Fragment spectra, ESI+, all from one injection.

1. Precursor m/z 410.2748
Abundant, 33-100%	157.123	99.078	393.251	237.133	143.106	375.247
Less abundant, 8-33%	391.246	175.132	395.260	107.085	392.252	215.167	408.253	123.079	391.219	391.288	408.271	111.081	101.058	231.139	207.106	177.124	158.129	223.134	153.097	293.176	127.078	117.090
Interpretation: Low-mass fragments fit 157.123 C9H17O2+, 107.085 C8H11+. Retention 271 s.

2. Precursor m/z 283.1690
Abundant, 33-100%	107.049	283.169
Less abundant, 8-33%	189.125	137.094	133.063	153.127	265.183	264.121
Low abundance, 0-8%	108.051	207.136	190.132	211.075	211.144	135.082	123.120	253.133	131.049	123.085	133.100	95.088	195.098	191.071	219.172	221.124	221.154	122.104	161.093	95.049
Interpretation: Ion C19H23O2+, likely [M+H]+ of C19H22O2; structure open. Retention 273 s.
Peak formulas, by exact mass: 107.049: C7H7O+ (C12H16O lost) | 131.049: C9H7O+ (C10H16O lost) | 133.063: C9H9O+ (C10H14O lost) | 133.100: C10H13+ (C9H10O2 lost) | 153.127: C10H17O+ (C9H6O lost) | 211.075: C14H11O2+ (C5H12 lost) | 283.169: precursor

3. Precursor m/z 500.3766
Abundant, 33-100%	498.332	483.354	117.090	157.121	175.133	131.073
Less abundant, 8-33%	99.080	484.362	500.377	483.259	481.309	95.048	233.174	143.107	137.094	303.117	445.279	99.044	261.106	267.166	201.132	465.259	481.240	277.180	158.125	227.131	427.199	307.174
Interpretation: Tentative composition C24H54NO9+. This scan alone may not settle the call. Retention 277 s.

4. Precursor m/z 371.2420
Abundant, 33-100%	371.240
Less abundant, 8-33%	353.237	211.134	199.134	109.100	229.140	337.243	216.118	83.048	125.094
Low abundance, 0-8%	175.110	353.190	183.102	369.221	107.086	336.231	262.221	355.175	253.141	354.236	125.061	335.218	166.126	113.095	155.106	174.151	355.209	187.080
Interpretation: Tentative composition C18H36NaO6+. This ion alone may not settle the call. Retention 279 s.

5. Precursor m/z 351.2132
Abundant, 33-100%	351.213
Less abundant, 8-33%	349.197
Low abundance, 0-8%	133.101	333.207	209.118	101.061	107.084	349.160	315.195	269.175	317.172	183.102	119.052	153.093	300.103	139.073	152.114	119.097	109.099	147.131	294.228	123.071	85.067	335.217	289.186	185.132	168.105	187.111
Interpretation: Low-mass fragments fit 133.101 C10H13+. Retention 279 s.

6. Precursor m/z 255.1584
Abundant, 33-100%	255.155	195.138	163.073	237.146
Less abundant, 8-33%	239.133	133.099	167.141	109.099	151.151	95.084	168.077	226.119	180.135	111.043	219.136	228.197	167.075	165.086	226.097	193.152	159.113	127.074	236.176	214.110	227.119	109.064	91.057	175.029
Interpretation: Mass differences fit 2 H2O to 219.136, C2H4O2 to 195.138. Retention 280 s.

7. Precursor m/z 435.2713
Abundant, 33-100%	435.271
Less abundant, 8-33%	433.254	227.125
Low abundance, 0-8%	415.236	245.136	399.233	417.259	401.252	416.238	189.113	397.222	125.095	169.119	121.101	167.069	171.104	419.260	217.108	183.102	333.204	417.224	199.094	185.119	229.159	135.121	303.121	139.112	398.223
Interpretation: Mass differences fit H2O to 417.259. Low-mass fragments fit 139.112 C9H15O+, 121.101 C9H13+. Retention 280 s.

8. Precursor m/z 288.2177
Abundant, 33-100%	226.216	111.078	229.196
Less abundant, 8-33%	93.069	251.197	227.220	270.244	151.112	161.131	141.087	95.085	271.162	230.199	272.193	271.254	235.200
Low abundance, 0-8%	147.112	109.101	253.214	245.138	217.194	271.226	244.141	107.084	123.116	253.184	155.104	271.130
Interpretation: Tentative composition C15H30NO4+. Retention 281 s.
Peak formulas, by exact mass: 93.069: C7H9+ (C8H21NO4 lost) | 95.085: C7H11+ (C8H19NO4 lost) | 109.101: C8H13+ (C7H17NO4 lost) | 123.116: C9H15+ (C6H15NO4 lost) | 151.112: C10H15O+ (C5H15NO3 lost) | 161.131: C12H17+ (C3H13NO4 lost) | 226.216: C14H28NO+ (CH2O3 lost)

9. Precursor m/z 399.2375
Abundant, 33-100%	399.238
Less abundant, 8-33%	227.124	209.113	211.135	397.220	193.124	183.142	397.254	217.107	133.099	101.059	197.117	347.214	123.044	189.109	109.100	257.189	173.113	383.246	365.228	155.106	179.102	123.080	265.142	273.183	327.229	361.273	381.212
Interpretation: Tentative composition C21H35O7+. This scan alone may not settle the call. Retention 293 s.

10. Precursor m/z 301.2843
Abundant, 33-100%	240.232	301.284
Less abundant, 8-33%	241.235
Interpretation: Likely lauramidopropyl dimethylamine oxide, CCCCCCCCCCCC(=O)NCCC[N+](C)(C)[O-] or a close isomer (C17H36N2O2, [M+H]+). Retention 293 s.
Structure candidates for C17H36N2O2 [M+H]+, most likely first: lauramidopropyl dimethylamine oxide, CCCCCCCCCCCC(=O)NCCC[N+](C)(C)[O-], p=76% | other, p=24%
Peak formulas, by exact mass: 240.232: C15H30NO+ (C2H7NO lost) | 301.284: precursor

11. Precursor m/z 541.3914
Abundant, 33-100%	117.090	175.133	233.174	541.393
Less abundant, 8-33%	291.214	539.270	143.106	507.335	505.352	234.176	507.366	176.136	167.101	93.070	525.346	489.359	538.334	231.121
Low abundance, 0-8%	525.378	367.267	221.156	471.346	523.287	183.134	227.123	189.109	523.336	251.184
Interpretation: [M+H]+ of C27H56O10, probably PPG (9), CC(O)COC(C)COC(C)COC(C)COC(C)COC(C)COC(C)COC(C)COC(C)CO. Retention 294 s.
Structure candidates for C27H56O10 [M+H]+, most likely first: PPG (9), CC(O)COC(C)COC(C)COC(C)COC(C)COC(C)COC(C)COC(C)COC(C)CO, p=83% | other, p=17%
Peak formulas, by exact mass: 93.070: C7H9+ | 117.090: C6H13O2+ | 143.106: C8H15O2+ | 175.133: C9H19O3+ | 231.121: C11H19O5+ | 233.174: C12H25O4+ | 251.184: C12H27O5+ | 367.267: C18H39O7+ (C9H18O3 lost) | 541.393: precursor

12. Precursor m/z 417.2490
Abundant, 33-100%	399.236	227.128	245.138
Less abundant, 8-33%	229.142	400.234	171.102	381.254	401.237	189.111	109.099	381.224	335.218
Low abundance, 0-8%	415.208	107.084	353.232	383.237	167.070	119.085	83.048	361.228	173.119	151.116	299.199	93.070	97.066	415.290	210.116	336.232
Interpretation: Formula candidates: C21H37O8+ (score 0.76, explains 68%); C22H33N4O4+ (score 0.22, explains 68%). The first would be C21H36O8 as [M+H]+. Assuming C21H37O8+: main product ions: 399.236 C21H35O7+, 381.224 C21H33O6+, 353.232 C20H33O5+, 299.199 C20H27O2+, 245.138 C12H21O5+, 229.142 C12H21O4+, 227.128 C12H19O4+, 189.111 C9H17O4+, 171.102 C9H15O3+, 167.070 C9H11O3+, 119.085 C9H11+, 107.084 C8H11+, 93.070 C7H9+, 83.048 C5H7O+. Retention 294 s.

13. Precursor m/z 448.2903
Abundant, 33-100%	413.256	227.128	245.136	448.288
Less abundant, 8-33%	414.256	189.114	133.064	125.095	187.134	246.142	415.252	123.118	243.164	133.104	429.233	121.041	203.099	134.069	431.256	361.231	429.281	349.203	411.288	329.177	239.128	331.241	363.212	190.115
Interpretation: Tentative composition C22H42NO8+. This ion alone may not settle the call. Retention 297 s.
Peak formulas, by exact mass: 125.095: C8H13O+ | 133.064: C9H9O+ | 187.134: C10H19O3+ | 189.114: C12H15NO+• | 227.128: C12H19O4+ | 239.128: C13H19O4+ | 349.203: C20H29O5+ (C2H13NO3 lost) | 413.256: C22H37O7+ (H2O + NH3 lost) | 448.288: precursor

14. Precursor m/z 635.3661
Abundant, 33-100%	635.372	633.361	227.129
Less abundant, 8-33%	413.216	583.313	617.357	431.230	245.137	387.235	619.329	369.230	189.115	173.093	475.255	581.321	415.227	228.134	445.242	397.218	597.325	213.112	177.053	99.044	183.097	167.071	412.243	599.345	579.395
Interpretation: Mass differences fit H2O to 617.357, 2 H2O to 599.345. Retention 297 s.

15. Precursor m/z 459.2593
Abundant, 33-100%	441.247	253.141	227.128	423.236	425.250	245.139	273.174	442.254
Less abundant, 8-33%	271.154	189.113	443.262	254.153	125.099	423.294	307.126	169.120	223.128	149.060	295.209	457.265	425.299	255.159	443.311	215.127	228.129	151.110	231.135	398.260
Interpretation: Mass differences fit H2O to 441.247, 2 H2O to 423.236. Formula candidates: C24H35N4O5+ (score 0.29, explains 82%). Retention 298 s.

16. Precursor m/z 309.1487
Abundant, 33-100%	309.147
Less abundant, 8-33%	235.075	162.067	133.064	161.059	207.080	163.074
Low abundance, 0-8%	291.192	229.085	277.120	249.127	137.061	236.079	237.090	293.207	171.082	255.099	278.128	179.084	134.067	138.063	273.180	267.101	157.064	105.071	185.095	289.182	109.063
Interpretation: Ion C20H21O3+, likely [M+H]+ of C20H20O3; structure open. Retention 300 s.
Peak formulas, by exact mass: 133.064: C9H9O+ (C11H12O2 lost) | 157.064: C11H9O+ (C9H12O2 lost) | 161.059: C10H9O2+ (C10H12O lost) | 162.067: C10H10O2+• | 163.074: C10H11O2+ (C10H10O lost) | 179.084: C14H11+ (C6H10O3 lost) | 185.095: C13H13O+ (C7H8O2 lost) | 207.080: C15H11O+ (C5H10O2 lost) | 229.085: C14H13O3+ (C6H8 lost) | 235.075: C16H11O2+ (C4H10O lost) | 237.090: C16H13O2+ (C4H8O lost) | 249.127: C18H17O+ (C2H4O2 lost) | 267.101: C17H15O3+ (C3H6 lost) | 278.128: C19H18O2+• | 309.147: precursor

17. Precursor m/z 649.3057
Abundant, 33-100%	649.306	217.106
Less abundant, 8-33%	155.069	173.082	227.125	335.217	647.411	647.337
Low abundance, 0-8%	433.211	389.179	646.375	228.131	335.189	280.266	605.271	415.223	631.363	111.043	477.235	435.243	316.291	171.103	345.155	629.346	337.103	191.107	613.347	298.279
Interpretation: Tentative composition C30H49O15+. This ion alone may not settle the call. Retention 302 s.

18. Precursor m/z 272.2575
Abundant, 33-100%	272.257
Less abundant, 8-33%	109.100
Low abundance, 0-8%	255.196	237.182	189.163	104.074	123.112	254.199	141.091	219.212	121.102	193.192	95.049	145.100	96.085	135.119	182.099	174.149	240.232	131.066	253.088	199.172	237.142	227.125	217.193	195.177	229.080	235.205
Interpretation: Tentative composition C16H34NO2+. Retention 304 s.

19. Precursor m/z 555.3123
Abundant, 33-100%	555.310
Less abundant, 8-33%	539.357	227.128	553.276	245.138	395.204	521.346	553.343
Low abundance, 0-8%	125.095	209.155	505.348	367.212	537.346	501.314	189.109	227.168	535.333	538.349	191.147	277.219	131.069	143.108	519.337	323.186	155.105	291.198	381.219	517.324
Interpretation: Tentative composition C27H48NaO10+. This ion alone may not settle the call. Retention 305 s.

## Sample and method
Study organism: Homo sapiens
Mass spectrometer: maXis
Preparation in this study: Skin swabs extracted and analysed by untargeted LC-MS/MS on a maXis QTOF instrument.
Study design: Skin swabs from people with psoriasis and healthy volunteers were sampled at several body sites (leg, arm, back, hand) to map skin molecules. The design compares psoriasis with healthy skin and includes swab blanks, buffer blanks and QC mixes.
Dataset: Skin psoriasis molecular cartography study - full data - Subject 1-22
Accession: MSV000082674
